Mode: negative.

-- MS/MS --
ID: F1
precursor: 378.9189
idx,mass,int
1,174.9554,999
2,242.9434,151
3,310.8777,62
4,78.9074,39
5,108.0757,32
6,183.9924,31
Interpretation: Reads as inorganic or metal-containing ion. tR 23.0 min. CE 25.

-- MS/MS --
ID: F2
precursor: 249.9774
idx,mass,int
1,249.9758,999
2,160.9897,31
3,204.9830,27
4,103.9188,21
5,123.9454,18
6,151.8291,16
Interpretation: Reads as inorganic or metal-containing ion. tR 23.1 min. CE 25.

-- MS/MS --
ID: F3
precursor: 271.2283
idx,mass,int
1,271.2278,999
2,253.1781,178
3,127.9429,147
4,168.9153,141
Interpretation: Ion formula probably C16H31O3-. A better scan would help confirm this. tR 23.1 min. CE 25.

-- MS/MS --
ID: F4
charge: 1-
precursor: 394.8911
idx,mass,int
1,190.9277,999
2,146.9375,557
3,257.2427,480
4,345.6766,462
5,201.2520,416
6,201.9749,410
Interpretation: Reads as inorganic or metal-containing ion. tR 23.1 min. CE 25.

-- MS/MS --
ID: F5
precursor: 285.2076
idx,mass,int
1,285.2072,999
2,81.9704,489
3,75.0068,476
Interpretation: Ion formula probably C16H29O4-. A better scan would help confirm this. tR 23.1 min. CE 25.

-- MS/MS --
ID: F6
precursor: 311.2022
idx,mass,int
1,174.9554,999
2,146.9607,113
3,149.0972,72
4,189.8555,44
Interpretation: Ion formula probably C21H27O2-. Much of the strong signal is not assigned to this ion. The spectrum may be mixed. tR 23.1 min. CE 25.

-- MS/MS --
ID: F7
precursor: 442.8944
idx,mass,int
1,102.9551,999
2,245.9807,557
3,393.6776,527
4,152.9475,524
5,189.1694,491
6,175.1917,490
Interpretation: Reads as inorganic or metal-containing ion. tR 23.1 min. CE 25.

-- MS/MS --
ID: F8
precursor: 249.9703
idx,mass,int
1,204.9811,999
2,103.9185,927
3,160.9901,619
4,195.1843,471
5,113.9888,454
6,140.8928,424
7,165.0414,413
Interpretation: Reads as inorganic or metal-containing ion. A better scan would help confirm this. The spectrum may be mixed. tR 23.2 min. CE 25.

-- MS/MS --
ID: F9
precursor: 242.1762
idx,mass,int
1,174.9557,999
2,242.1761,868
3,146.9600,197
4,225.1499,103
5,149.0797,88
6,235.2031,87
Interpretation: Ion formula probably C13H24NO3-. The call may need more than this one scan. Much of the strong signal is not assigned to this ion. tR 23.2 min. CE 25.

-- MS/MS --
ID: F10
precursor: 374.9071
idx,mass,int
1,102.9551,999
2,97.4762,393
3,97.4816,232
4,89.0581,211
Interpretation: Probably not a sample metabolite as such: salt cluster ion, C5H5O10ClNa5-. A better scan would help confirm this. tR 23.3 min. CE 25.

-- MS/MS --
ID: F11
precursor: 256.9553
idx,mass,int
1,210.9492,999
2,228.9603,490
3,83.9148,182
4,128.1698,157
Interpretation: Reads as inorganic or metal-containing ion. The spectrum may be mixed. tR 23.3 min. CE 25.

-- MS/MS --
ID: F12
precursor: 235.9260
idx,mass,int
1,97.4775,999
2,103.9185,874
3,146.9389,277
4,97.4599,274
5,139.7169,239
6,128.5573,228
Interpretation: Reads as inorganic or metal-containing ion. A better scan would help confirm this. tR 23.3 min. CE 25.

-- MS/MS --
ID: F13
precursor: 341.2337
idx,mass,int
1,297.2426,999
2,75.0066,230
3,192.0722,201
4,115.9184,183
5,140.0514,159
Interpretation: Ion formula probably C19H33O5-. tR 23.3 min. CE 25.
Peak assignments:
  297.2426 = C18H33O3- (loss of CO2)

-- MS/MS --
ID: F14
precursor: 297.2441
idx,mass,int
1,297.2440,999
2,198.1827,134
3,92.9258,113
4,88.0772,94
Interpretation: Ion formula probably C18H33O3-. A better scan would help confirm this. tR 23.3 min. CE 25.

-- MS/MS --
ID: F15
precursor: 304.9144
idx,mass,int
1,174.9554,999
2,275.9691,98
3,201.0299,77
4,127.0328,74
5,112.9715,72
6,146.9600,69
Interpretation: Reads as inorganic or metal-containing ion. tR 23.3 min. CE 25.

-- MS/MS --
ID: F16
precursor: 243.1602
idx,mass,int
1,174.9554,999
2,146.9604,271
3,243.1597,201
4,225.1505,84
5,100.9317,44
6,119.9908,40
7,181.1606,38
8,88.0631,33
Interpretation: Ion formula probably C13H23O4-. Much of the strong signal is not assigned to this ion. The spectrum may be mixed. tR 23.3 min. CE 25.

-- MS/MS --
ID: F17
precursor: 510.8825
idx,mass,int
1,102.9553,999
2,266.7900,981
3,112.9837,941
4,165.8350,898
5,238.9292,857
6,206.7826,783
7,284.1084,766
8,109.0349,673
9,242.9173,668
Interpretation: Reads as inorganic or metal-containing ion. tR 23.3 min. CE 25.

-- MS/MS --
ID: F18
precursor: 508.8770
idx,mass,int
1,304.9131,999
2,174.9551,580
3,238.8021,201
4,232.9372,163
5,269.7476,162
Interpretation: Reads as inorganic or metal-containing ion. tR 23.3 min. CE 25.

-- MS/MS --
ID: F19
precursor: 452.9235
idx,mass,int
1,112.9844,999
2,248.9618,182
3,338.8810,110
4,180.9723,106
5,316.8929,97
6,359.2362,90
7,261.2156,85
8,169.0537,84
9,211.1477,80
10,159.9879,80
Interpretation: Reads as inorganic or metal-containing ion. tR 23.4 min. CE 25.

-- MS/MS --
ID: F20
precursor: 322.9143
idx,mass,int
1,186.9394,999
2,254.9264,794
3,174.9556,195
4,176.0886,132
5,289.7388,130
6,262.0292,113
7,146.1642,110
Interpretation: Probably not a sample metabolite as such: salt cluster ion, C2H6O7F3Na2K2-. tR 23.4 min. CE 25.

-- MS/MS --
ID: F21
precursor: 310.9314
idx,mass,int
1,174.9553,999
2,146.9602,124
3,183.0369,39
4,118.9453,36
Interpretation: Reads as inorganic or metal-containing ion. tR 23.4 min. CE 25.

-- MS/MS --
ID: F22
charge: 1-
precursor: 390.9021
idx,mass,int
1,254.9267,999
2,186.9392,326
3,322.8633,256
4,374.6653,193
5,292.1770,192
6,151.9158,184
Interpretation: Probably not a sample metabolite as such: salt cluster ion, C2H7N2O13Na2K2-. tR 23.4 min. CE 25.

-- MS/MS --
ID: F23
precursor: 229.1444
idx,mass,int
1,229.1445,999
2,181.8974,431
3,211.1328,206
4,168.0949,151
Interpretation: The ion is C12H21O4-. A better scan would help confirm this. tR 23.4 min. CE 25.

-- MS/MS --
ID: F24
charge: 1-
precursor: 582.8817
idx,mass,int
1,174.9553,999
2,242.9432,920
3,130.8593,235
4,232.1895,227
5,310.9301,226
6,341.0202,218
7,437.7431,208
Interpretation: Reads as inorganic or metal-containing ion. A better scan would help confirm this. tR 23.4 min. CE 25.

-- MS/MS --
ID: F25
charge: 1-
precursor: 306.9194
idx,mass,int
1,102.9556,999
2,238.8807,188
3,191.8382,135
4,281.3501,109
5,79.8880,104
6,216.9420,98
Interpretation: Reads as inorganic or metal-containing ion. tR 23.4 min. CE 25.

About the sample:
Organism: Homo sapiens
Acquired on: Thermo Q Exactive Orbitrap
This injection: a blank or control run
Run details: genotype: control shRNA (shNC); extract: methanol-chloroform lipid extraction; medium: DMEM with 10% fetal bovine serum; method: negative ion mode; strain: RCC4; material: renal cancer cells
Dataset: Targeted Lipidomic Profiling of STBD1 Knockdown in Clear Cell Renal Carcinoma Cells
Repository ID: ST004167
